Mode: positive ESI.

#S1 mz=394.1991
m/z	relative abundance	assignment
56.0500	4	C3H6N+
69.0701	3
70.0654	20	C4H8N+
72.0811	38	C4H10N+
84.0445	4	C4H6NO+
84.0809	8	C5H10N+
85.0285	4	C4H5O2+
86.0965	95	C5H12N+
87.0999	7
102.0550	5	C4H8NO2+
104.0529	4
110.0714	8	C5H8N3+
118.0865	4
120.0810	16	C8H10N+
128.1072	100	C7H14NO+
129.1026	9	C6H13N2O+
129.1105	15
136.0760	41	C8H10NO+
137.0793	3
143.1181	5	C7H15N2O+
160.0968	4
164.1071	3
166.0864	6	C9H12NO2+
172.1157	5
201.1238	10	C9H17N2O3+
217.1369	9
227.1754	4	C12H23N2O2+
229.1184	4	C10H17N2O4+
230.1386	4
231.1704	13	C11H23N2O3+
249.1597	19	C14H21N2O2+
250.1633	4
273.1809	30	C13H25N2O4+
274.1844	9
277.1550	3
309.1810	8	C16H25N2O4+ (C3H3NO2 lost)
What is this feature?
Ion C19H28N3O6+, likely [M+H]+ of C19H27N3O6; structure open. A better scan would help confirm this. (p = 0.75). Elutes at 150 s.
Possible structures for C19H27N3O6 [M+H]+ (probability): Ile-Asp-Phe, CCC(C)C(N)C(=O)NC(CC(=O)O)C(=O)NC(Cc1ccccc1)C(=O)O 0.15; Leu-Asp-Phe, CC(C)CC(N)C(=O)NC(CC(=O)O)C(=O)NC(Cc1ccccc1)C(=O)O 0.08; not listed 0.77

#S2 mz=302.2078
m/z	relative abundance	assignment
69.0702	4	C5H9+
75.0555	14	C2H7N2O+
86.0965	100	C5H12N+
87.0998	6
132.1021	14	C6H14NO2+
143.1181	100	C7H15N2O+
144.1213	7
171.1128	21	C8H15N2O2+
189.1236	6	C8H17N2O3+
Which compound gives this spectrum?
[M+H]+ of C14H27N3O4; a weak lead is Gly-Leu-Ile, CCC(C)C(NC(=O)C(CC(C)C)NC(=O)CN)C(=O)O or something close to it. (p = 0.50). Elutes at 151 s.
Possible structures for C14H27N3O4 [M+H]+ (probability): Gly-Ile-Ile, CCC(C)C(NC(=O)C(NC(=O)CN)C(C)CC)C(=O)O 0.17; Gly-Leu-Ile, CCC(C)C(NC(=O)C(CC(C)C)NC(=O)CN)C(=O)O 0.05; Gly-Ile-Leu, CCC(C)C(NC(=O)CN)C(=O)NC(CC(C)C)C(=O)O 0.04; not listed 0.74

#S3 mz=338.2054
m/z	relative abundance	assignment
56.0499	3
69.0703	3
70.0655	64	C4H8N+
72.0811	32	C4H10N+
76.0396	3
84.0445	10	C4H6NO+
84.0809	25	C5H10N+
85.0285	9	C4H5O2+
86.0965	97	C5H12N+
87.0998	5
110.0714	16	C5H8N3+
112.0370	4	C3H7NNaO2+
115.0866	3
120.0809	32	C8H10N+
121.0843	5
128.1073	7	C7H14NO+
129.1024	22	C6H13N2O+
132.1022	22	C6H14NO2+
136.0759	9	C8H10NO+
143.1180	4
154.0839	15	C6H13NNaO2+
156.0770	7	C6H10N3O2+
159.0919	5	C10H11N2+
164.0683	4	C7H11NNaO2+
166.0865	6	C9H12NO2+
181.0975	17	C9H13N2O2+
183.1500	4	C10H19N2O+
209.0923	13
225.1209	49	C9H18N2NaO3+
226.1242	6
338.2050	100	C15H29N3NaO4+ (precursor)
Best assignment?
Ion C15H29N3NaO4+, likely [M+Na]+ of C15H29N3O4; structure open. (p = 0.85). Elutes at 151 s.

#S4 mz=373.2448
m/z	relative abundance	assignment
69.0702	3
86.0965	100	C5H12N+
87.0998	5
131.1182	19	C6H15N2O+
132.1022	5	C6H14NO2+
197.1289	5	C10H17N2O2+
208.0971	4
225.1234	9	C11H17N2O3+
242.1499	32	C11H20N3O3+
243.1339	7	C11H19N2O4+
243.1534	4
260.1604	5	C11H22N3O4+
What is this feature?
[M+H]+ of C17H32N4O5; a weak lead is Gln-Leu-Ile, CCC(C)C(NC(=O)C(CC(C)C)NC(=O)C(N)CCC(N)=O)C(=O)O or something close to it. (p = 0.51). Elutes at 153 s.

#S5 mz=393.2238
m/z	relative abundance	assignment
56.0500	4
70.0654	28	C4H8N+
72.0811	31	C4H10N+
84.0809	12	C5H10N+
86.0965	100	C5H12N+
87.0998	5
104.0529	7
110.0714	6
114.0915	12	C6H12NO+
120.0810	23	C8H10N+
128.1072	84	C7H14NO+
129.1025	14	C6H13N2O+
129.1103	7
132.1022	4	C6H14NO2+
136.0760	39	C8H10NO+
149.0235	5	C8H5O3+
159.1129	13	C7H15N2O2+
160.0963	4	C7H14NO3+
160.1160	8
166.0863	13	C9H12NO2+
169.1336	13	C9H17N2O+
180.1021	4	C10H14NO2+
188.0709	15	C11H10NO2+
189.0743	15
205.0974	5	C11H13N2O2+
206.1012	5
217.1369	9
223.1077	5
227.1751	5	C12H23N2O2+
231.1703	12	C11H23N2O3+
235.1438	7
249.1597	7	C14H21N2O2+
273.1808	40	C13H25N2O4+
274.1847	6
282.1423	19
309.1808	7	C16H25N2O4+ (CH8O4 lost)
What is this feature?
Ion C17H33N2O8+, likely [M+H]+ of C17H32N2O8; structure open. A better scan would help confirm this. (p = 0.79). Elutes at 153 s.

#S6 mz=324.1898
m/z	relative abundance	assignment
55.0547	2
69.0703	4	C5H9+
70.0290	3	C3H4NO+
70.0654	40	C4H8N+
72.0811	21	C4H10N+
74.0603	3	C3H8NO+
84.0445	8	C4H6NO+
84.0809	33	C5H10N+
85.0285	5	C4H5O2+
85.0842	2
86.0965	72	C5H12N+
87.0998	4
91.8904	3
98.0213	4	C2H5NNaO2+
110.0435	2
110.0714	12	C5H8N3+
112.0869	2
115.0867	3
120.0810	38	C8H10N+
121.0843	5
129.1026	20	C6H13N2O+
130.1057	3
132.1027	4	C6H14NO2+
136.0759	9	C8H10NO+
154.0840	10	C6H13NNaO2+
166.0865	6	C9H12NO2+
175.1189	3
183.1495	3	C10H19N2O+
201.1243	3
211.1056	60	C8H16N2NaO3+
212.1090	7
233.9563	2
324.1894	100	C14H27N3NaO4+ (precursor)
Best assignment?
Ion C14H27N3NaO4+, likely [M+Na]+ of C14H27N3O4; structure open. (p = 0.78). Elutes at 153 s.

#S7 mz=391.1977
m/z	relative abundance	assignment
60.0448	5	C2H6NO+
70.0654	9	C4H8N+
72.0810	27	C4H10N+
84.0809	3
86.0965	25	C5H12N+
87.0554	8	C3H7N2O+
114.0915	28	C6H12NO+
120.0810	4	C8H10N+
128.1072	22	C7H14NO+
129.1025	3
146.0603	13	C9H8NO+
149.0235	13	C8H5O3+
159.0918	11	C10H11N2+
159.1129	83	C7H15N2O2+
160.1160	6
187.1081	13	C8H15N2O3+
188.0709	100	C11H10NO2+
189.0743	13
205.0974	42	C11H13N2O2+
206.1009	6
231.1704	5	C11H23N2O3+
273.1808	19
What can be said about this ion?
[M+H]+ of C19H26N4O5; a weak lead is CC(C)C(NC(=O)C(N)CO)C(=O)NC(Cc1c[nH]c2ccccc12)C(=O)O or something close to it. (p = 0.52). Elutes at 153 s.
Possible structures for C19H26N4O5 [M+H]+ (probability): CC(C)C(N)C(=O)NC(CO)C(=O)NC(Cc1c[nH]c2ccccc12)C(=O)O 0.21; CC(C)C(NC(=O)C(N)CO)C(=O)NC(Cc1c[nH]c2ccccc12)C(=O)O 0.03; not listed 0.76

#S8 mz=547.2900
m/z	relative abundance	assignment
55.0547	4	C4H7+
60.0449	3
70.0654	100	C4H8N+
72.0811	28	C4H10N+
74.0602	4	C3H8NO+
84.0445	10	C4H6NO+
84.0809	27	C5H10N+
85.0285	3
86.0602	4	C4H8NO+
86.0965	73	C5H12N+
87.0554	4
87.0998	5
101.0711	5	C4H9N2O+
110.0714	11	C5H8N3+
116.0708	6	C5H10NO2+
120.0810	40	C8H10N+
121.0842	3
129.1024	33	C6H13N2O+
132.1024	3
136.0759	9	C8H10NO+
143.1182	4	C7H15N2O+
155.0815	4	C7H11N2O2+
157.1336	3
159.0914	3
173.1288	3
187.1081	57	C8H15N2O3+
188.1112	5
197.1293	3
213.1238	6	C10H17N2O3+
217.0973	8	C12H13N2O2+
245.0919	6	C13H13N2O3+
262.1185	24	C13H16N3O3+
286.1755	4
316.1661	3
Annotation?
Best ion formula, uncertain: C26H39N6O7+. (p = 0.59). Elutes at 154 s.
Possible structures for C26H38N6O7 [M+H]+ (probability): CC(NC(=O)C1CCCN1C(=O)C(NC(=O)C(CC(N)=O)NC(=O)C(N)Cc1ccccc1)C(C)C)C(=O)O (in silico) 0.12; not listed 0.88

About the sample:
Species: Enterococcus faecium
MS platform: Q Exactive
Preparation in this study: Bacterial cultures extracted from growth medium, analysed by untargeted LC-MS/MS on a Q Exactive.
Sample metadata: treatment: bile acids added; strain: G000174395 | Enterococcus faecium TX1330; time: 0 h; material: bacterial culture
Study: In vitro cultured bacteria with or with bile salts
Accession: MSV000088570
